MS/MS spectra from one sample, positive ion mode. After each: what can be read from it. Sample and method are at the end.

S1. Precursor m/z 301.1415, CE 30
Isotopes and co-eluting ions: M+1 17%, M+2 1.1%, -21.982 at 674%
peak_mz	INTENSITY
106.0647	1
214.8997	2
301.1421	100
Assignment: Tentative composition C16H22NaO4+. A better scan would help confirm this. tR 7.8 min.

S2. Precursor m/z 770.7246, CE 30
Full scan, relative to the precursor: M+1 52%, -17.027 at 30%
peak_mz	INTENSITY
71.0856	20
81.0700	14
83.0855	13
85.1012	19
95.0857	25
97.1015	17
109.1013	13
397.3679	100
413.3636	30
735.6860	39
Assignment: Precursor loses H2O + NH3 to 735.6860. Low-mass fragments fit 109.1013 C8H13+, 97.1015 C7H13+, 95.0857 C7H11+, 85.1012 C6H13+, 83.0855 C6H11+, 81.0700 C6H9+, 71.0856 C5H11+. No formula scored well. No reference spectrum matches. tR 7.8 min.

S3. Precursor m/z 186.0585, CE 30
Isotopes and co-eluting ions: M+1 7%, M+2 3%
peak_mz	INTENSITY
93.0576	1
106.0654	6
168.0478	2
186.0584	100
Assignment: Tentative composition C8H12NO2S+. The call may need more than this one scan. Confidence 0.81. tR 7.9 min.
Fragment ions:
- 186.0584: C8H12NO2S+ (precursor)
- 168.0478: C8H10NOS+ (loss of H2O)
- 106.0654: C7H8N+ (loss of CH4O2S)
- 93.0576: C6H7N+•

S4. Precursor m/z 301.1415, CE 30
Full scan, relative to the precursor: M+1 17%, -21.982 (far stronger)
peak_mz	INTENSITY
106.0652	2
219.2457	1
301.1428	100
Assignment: Tentative composition C16H22NaO4+. A better scan would help confirm this. tR 7.9 min.

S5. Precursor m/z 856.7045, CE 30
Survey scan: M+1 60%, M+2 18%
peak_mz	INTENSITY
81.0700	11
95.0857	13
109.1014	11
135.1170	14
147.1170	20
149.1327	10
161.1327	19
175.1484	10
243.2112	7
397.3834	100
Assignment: Tentatively CCCCCCC=CCC=CCCCCCCC(=O)OCC1OC(OC2CCC3(C)C(=CCC4C3CCC3(C)C(C(C)CCC(CC)C(C)C)CCC43)C2)C(O)C(O)C1O or a related isomer (C53H90O7, [M+NH4]+). Confidence 0.52. tR 7.9 min.
Fragment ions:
- 397.3834: C29H49+
- 243.2112: C18H27+
- 175.1484: C13H19+
- 161.1327: C12H17+
- 149.1327: C11H17+
- 147.1170: C11H15+
- 135.1170: C10H15+
- 109.1014: C8H13+
- 95.0857: C7H11+
- 81.0700: C6H9+
Candidates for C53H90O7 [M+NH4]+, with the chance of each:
- CCCCCCC=CCC=CCCCCCCC(=O)OCC1OC(OC2CCC3(C)C(=CCC4C3CCC3(C)C(C(C)CCC(CC)C(C)C)CCC43)C2)C(O)C(O)C1O, p=21%
- CCCCCC=CCC=CCCCCCCCC(=O)OC1C(O)C(CO)OC(OC2CCC3(C)C(=CCC4C3CCC3(C)C(C(C)CCC(CC)C(C)C)CCC43)C2)C1O, p=5%
- none of these, p=74%

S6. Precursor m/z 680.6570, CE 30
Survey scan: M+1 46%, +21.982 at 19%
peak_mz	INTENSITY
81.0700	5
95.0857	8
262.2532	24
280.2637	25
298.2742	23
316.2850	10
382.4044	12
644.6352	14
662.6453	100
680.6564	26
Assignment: Tentatively the lipid Cer 43:1;O3 (C43H85NO4, [M+H]+). Confidence 0.54. tR 7.9 min.
Fragment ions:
- 680.6564: C43H86NO4+ (precursor)
- 662.6453: C43H84NO3+ (loss of H2O)
- 644.6352: C43H82NO2+ (loss of 2 H2O)
- 382.4044: C25H52NO+
- 316.2850: C18H38NO3+
- 298.2742: C18H36NO2+
- 280.2637: C18H34NO+
- 262.2532: C18H32N+
- 95.0857: C7H11+
- 81.0700: C6H9+

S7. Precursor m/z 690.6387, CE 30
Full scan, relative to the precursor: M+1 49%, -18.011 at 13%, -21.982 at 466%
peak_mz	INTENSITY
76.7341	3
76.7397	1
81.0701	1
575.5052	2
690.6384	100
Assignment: The ion is C42H85NNaO4+. This ion alone may not settle the call. tR 7.9 min.

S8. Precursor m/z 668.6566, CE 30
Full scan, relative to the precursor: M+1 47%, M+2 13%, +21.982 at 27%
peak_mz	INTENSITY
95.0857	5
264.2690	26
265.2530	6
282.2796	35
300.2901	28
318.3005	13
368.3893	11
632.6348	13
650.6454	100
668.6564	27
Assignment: Likely the lipid Cer 42:0;O3 (C42H85NO4, [M+H]+). Confidence 0.72. tR 7.9 min.
Fragment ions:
- 668.6564: C42H86NO4+ (precursor)
- 650.6454: C42H84NO3+ (loss of H2O)
- 632.6348: C42H82NO2+ (loss of 2 H2O)
- 368.3893: C24H50NO+
- 318.3005: C18H40NO3+
- 300.2901: C18H38NO2+
- 282.2796: C18H36NO+
- 265.2530: C18H33O+
- 264.2690: C18H34N+
- 95.0857: C7H11+

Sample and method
Species: Arabidopsis thaliana
Instrument: Thermo Q Exactive HF hybrid Orbitrap
Material: plant tissue
Method: lipidomics, CSH C18, positive mode
Dataset: Arabidopsis Nit1 knockout metabolomics
Accession: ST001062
